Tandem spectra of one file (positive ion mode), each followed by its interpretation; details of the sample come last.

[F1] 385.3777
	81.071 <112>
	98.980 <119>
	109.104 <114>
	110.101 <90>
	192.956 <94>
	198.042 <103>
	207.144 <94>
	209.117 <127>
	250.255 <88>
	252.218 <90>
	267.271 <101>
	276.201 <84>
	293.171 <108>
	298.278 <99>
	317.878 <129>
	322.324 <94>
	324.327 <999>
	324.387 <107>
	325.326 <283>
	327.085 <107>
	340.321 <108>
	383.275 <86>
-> Best ion formula, uncertain: C23H49N2O2+. This scan alone may not settle the call. Retention time: 7.7 min.

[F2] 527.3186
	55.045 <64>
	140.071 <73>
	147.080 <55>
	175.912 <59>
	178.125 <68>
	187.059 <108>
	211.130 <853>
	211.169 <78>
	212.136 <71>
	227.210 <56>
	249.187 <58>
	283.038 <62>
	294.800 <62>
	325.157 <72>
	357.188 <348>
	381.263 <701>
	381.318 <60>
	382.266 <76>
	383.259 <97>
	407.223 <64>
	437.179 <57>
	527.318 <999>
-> Tentatively Rha-C10-C10, CCCCCCCC(CC(=O)O)OC(=O)CC(CCCCCCC)OC1OC(C)C(O)C(O)C1O or a related isomer (C26H48O9, [M+Na]+). Estimated probability 0.59. Retention time: 7.4 min.
Chance of each structure for C26H48O9 [M+Na]+: 0.59 Rha-C10-C10, CCCCCCCC(CC(=O)O)OC(=O)CC(CCCCCCC)OC1OC(C)C(O)C(O)C1O; 0.06 CC1OC(OCCCCCCCCCC(=O)OCCCCCCCCCC(=O)O)C(O)C(O)C1O; 0.04 CCCCCCCCC(OC(=O)CC(CCCCCCC)OC1OC(C)C(O)C(O)C1O)C(=O)O; 0.31 other
Peaks: 527.318 = C26H48NaO9+ (precursor); 383.259 = C25H35O3+ loss of CH13NaO6; 381.263 = C22H37O5+ loss of C4H11NaO4; 211.169 = C13H23O2+; 211.130 = C10H20NaO3+; 187.059 = C8H11O5+; 147.080 = C10H11O+

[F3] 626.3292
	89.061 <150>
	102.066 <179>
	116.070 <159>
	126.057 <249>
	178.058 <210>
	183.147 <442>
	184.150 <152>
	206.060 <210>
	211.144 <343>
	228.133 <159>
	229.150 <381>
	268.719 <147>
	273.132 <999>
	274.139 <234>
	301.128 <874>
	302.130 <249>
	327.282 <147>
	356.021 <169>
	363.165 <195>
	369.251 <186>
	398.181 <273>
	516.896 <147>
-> Ion C31H44N7O7+, likely [M+H]+ of C31H43N7O7; structure open. This scan alone may not settle the call. Estimated probability 0.77. Retention time: 4.9 min.
Peaks: 398.181 = C20H24N5O4+; 363.165 = C17H23N4O5+; 228.133 = C10H18N3O3+; 211.144 = C11H19N2O2+; 206.060 = C14H8NO+; 116.070 = C5H10NO2+; 102.066 = C3H8N3O+

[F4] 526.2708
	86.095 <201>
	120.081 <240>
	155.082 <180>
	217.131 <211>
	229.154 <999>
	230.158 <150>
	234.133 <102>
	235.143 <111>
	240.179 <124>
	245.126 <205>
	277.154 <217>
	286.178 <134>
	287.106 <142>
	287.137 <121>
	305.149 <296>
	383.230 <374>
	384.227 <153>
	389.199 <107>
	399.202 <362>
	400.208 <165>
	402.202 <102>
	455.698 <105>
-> Fragments with one fitting formula: 120.081 C8H10N+, 86.095 C5H12N+. Commonly read as 120.081 (phenylalanine immonium), 86.095 (leucine or isoleucine immonium), though other structures fit. Formula: undetermined. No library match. Retention time: 4.4 min.

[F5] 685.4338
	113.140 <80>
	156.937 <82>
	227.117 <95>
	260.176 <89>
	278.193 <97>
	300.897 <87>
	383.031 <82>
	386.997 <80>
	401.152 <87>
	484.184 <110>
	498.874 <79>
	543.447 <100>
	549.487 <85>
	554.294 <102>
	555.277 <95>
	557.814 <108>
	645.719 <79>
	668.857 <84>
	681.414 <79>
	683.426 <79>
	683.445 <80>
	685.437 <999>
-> The ion is C42H63NaO4P+. Another ion of the same compound would help confirm this. Retention time: 8.0 min.

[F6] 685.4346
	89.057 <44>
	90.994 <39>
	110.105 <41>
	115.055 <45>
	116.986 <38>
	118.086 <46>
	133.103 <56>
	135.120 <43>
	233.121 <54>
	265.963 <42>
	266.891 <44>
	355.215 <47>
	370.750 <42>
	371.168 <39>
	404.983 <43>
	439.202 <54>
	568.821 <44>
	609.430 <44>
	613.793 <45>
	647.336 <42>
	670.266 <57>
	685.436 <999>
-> The ion is C42H63NaO4P+. Another ion of the same compound would help confirm this. Retention time: 8.4 min.

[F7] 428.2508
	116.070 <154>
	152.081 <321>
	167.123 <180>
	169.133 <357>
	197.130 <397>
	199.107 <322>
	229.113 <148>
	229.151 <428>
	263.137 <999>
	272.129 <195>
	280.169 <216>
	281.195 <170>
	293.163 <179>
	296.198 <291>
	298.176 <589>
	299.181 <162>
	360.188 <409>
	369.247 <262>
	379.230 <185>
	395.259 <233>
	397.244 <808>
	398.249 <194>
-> Neutral losses: C5H8 to 360.188. Fragments with one fitting formula: 116.070 C5H10NO2+. Formula: undetermined. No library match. Retention time: 4.2 min.

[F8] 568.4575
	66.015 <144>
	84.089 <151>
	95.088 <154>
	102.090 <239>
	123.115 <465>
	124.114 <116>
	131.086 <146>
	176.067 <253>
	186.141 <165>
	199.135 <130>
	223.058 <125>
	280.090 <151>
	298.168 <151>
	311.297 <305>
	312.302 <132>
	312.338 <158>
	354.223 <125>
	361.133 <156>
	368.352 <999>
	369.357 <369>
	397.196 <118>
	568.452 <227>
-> Ion C33H62NO6+, likely [M+H]+ of C33H61NO6; structure open. This scan alone may not settle the call. Estimated probability 0.82. Retention time: 8.5 min.
Chance of each structure for C33H61NO6 [M+H]+: 0.18 CCCCCCCCCCCCCCCCCC(=O)OCCN1C(C)(C)CC(OC(=O)CCC(=O)O)CC1(C)C (in silico); 0.82 other
Peaks: 568.452 = C33H62NO6+ (precursor); 368.352 = C23H46NO2+; 223.058 = C11H11O5+; 131.086 = C10H11+; 123.115 = C9H15+

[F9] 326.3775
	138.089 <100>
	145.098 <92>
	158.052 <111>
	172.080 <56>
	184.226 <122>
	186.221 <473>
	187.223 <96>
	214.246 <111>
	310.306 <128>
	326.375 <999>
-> Tentatively Didecyl-dimethylammonium, CCCCCCCCCC[N+](C)(C)CCCCCCCCCC or a related isomer (C22H48N, [M]+). Retention time: 7.9 min.

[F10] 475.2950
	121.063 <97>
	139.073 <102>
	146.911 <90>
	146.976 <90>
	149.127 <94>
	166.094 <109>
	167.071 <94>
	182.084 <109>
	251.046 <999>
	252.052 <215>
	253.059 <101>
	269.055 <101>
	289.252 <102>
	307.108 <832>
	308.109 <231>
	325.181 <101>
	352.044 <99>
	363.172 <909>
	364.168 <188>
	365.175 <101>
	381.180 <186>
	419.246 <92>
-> Best ion formula, uncertain: C28H44O4P+. Estimated probability 0.58. Retention time: 8.5 min.
Chance of each structure for C28H43O4P [M+H]+: 0.38 CC(C)(C)CC(C)(C)c1ccc(OP(=O)(O)Oc2ccc(C(C)(C)CC(C)(C)C)cc2)cc1; 0.04 bis(4-tert-butylphenyl) 2-ethylhexyl phosphate, CCCCC(CC)COP(=O)(Oc1ccc(C(C)(C)C)cc1)Oc1ccc(C(C)(C)C)cc1; 0.58 other
Peaks: 363.172 = C20H28O4P+ loss of C8H16; 307.108 = C16H20O4P+ loss of C12H24; 289.252 = C20H33O+ loss of C8H11O3P; 121.063 = C8H9O+

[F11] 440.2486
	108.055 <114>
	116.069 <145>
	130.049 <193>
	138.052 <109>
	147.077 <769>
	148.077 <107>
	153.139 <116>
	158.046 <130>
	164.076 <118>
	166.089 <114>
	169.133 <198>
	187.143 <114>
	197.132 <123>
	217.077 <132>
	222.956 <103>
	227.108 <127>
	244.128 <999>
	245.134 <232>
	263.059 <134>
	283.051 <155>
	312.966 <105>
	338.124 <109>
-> Fragments with one fitting formula: 153.139 C9H17N2+, 130.049 C5H8NO3+, 116.069 C5H10NO2+. Formula: undetermined. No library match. Retention time: 1.4 min.

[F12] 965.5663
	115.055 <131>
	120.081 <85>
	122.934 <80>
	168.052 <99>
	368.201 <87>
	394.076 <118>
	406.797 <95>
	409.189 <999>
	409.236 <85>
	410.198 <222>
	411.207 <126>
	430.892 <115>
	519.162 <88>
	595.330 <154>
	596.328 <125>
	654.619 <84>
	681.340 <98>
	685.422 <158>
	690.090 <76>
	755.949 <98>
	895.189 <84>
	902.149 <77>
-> Fragments with one fitting formula: 120.081 C8H10N+, 115.055 C9H7+. Formula: undetermined. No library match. Retention time: 6.6 min.

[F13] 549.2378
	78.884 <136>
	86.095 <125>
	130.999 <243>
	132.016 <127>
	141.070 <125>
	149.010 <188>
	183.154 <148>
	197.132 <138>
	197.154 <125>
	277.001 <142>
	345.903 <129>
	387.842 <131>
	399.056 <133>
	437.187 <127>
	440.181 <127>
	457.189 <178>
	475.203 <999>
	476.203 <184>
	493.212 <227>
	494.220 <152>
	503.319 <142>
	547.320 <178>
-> Fragments with one fitting formula: 141.070 C11H9+, 86.095 C5H12N+. Formula: undetermined. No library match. Retention time: 6.8 min.

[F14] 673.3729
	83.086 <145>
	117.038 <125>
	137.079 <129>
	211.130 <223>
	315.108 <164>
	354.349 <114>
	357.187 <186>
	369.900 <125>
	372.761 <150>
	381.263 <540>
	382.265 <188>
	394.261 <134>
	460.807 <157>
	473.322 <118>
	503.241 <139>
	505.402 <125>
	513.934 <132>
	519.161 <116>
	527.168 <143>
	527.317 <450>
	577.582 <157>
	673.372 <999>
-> Tentatively Rha-Rha-C10-C10, CCCCCCCC(CC(=O)O)OC(=O)CC(CCCCCCC)OC1OC(C)C(O)C(O)C1OC1OC(C)C(O)C(O)C1O or a related isomer (C32H58O13, [M+Na]+). This scan alone may not settle the call. Estimated probability 0.51. Retention time: 6.9 min.
Chance of each structure for C32H58O13 [M+Na]+: 0.51 Rha-Rha-C10-C10, CCCCCCCC(CC(=O)O)OC(=O)CC(CCCCCCC)OC1OC(C)C(O)C(O)C1OC1OC(C)C(O)C(O)C1O; 0.04 CCCCCCCC(CC(=O)O)OC(=O)CC(CCCCCCC)OC1OC(C)C(O)C(OC2OC(C)C(O)C(O)C2O)C1O; 0.04 CCCCCCCC(CC(=O)O)OC(=O)CC(CCCCCCC)OC1(OC2OC(C)C(O)C(O)C2O)COC(C)C(O)C1O; 0.03 CCCCCC(C)C(CC(=O)O)OC(=O)CC(OC1OC(C)C(O)C(O)C1OC1OC(C)C(O)C(O)C1O)C(C)CCCCC; 0.38 other
Peaks: 673.372 = C32H58NaO13+ (precursor); 527.317 = C26H48NaO9+ loss of C6H10O4; 503.241 = C22H40NaO11+ loss of C10H18O2; 315.108 = C14H19O8+; 211.130 = C10H20NaO3+; 137.079 = C5H13O4+; 83.086 = C6H11+

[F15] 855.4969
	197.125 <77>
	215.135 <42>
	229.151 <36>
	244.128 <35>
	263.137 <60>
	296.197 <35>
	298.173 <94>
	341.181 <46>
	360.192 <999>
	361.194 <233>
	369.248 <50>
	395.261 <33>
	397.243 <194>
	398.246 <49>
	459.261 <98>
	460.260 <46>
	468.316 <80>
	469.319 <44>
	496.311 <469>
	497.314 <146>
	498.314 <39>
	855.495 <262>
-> Best ion formula, uncertain: C43H67N8O10+. This scan alone may not settle the call. Estimated probability 0.82. Retention time: 4.2 min.
Chance of each structure for C43H66N8O10 [M+H]+: 0.15 CC(C)C(NC(=O)C(NC(=O)C1CCCN1C(=O)C(N)C(C)O)C(C)C)C(=O)NC(C(=O)N1CCCC1C(=O)N1CCCC1C(=O)NC(Cc1ccccc1)C(=O)O)C(C)C; 0.85 other

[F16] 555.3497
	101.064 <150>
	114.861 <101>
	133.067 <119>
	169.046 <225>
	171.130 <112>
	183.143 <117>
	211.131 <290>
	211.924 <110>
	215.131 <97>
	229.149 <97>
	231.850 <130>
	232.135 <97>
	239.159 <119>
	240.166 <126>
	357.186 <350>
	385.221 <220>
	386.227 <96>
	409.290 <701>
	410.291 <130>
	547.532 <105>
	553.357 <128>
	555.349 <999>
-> Best ion formula, uncertain: C28H52NaO9+. This scan alone may not settle the call. Retention time: 8.2 min.

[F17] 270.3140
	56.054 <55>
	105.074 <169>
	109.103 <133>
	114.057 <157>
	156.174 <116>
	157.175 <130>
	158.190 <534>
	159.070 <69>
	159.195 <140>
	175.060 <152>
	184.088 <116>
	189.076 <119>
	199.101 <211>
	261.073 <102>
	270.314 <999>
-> The ion is C18H40N+. This scan alone may not settle the call. Retention time: 6.5 min.

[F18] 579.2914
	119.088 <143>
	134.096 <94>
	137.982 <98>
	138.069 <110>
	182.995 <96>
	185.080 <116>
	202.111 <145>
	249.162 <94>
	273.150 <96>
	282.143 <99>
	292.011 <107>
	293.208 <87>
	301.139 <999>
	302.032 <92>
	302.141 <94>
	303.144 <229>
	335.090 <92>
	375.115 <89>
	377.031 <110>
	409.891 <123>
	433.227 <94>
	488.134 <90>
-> Best ion formula, uncertain: C32H44NaO8+. This scan alone may not settle the call. Estimated probability 0.82. Retention time: 7.4 min.
Peaks: 335.090 = C18H16NaO5+; 301.139 = C16H22NaO4+; 273.150 = C17H21O3+; 185.080 = C9H13O4+

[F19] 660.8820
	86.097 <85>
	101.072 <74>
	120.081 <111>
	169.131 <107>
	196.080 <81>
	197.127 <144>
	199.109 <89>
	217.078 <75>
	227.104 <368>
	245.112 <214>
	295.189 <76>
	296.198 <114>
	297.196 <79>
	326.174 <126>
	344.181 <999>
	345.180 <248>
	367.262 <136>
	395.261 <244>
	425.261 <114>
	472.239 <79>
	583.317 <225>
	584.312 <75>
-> Fragments with one fitting formula: 120.081 C8H10N+, 86.097 C5H12N+. Formula: undetermined. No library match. Retention time: 4.6 min.

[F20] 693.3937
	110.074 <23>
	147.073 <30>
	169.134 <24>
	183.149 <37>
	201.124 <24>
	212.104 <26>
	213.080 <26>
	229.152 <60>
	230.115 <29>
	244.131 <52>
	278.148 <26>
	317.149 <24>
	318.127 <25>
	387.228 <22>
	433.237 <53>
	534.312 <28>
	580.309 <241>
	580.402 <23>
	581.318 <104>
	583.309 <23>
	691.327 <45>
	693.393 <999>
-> Ion C35H54N6NaO7+, likely [M+Na]+ of C35H54N6O7; structure open. Likely class: Polypeptides. Another ion of the same compound would help confirm this. Estimated probability 0.84. Retention time: 4.3 min.
Peaks: 693.393 = C35H54N6NaO7+ (precursor); 229.152 = C9H22N2NaO3+; 183.149 = C10H19N2O+; 169.134 = C9H17N2O+

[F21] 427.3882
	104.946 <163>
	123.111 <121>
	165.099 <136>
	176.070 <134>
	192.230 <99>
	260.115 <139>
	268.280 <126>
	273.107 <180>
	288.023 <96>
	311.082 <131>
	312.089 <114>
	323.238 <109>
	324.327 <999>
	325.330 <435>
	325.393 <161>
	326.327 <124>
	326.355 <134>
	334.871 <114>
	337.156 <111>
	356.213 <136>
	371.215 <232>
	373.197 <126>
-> The ion is C25H51N2O3+. This scan alone may not settle the call. Some main peaks are unassigned, so the spectrum may be mixed. Retention time: 7.4 min.

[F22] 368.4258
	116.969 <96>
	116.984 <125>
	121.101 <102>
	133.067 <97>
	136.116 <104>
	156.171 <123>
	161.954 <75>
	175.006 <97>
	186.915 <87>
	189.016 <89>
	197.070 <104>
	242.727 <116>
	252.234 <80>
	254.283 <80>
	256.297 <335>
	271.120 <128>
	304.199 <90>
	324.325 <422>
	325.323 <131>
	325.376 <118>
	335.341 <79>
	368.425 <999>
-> Ion C25H54N+, likely [M]+ of C25H54N; structure open. Some main peaks are unassigned, so the spectrum may be mixed. Retention time: 8.2 min.

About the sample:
Source: Pseudomonas aeruginosa
Acquired on: maXis
Preparation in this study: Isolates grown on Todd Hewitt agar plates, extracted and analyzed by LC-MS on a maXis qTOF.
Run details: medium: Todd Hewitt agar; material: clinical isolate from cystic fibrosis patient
Project: CF Strains Todd Hewitt Agar
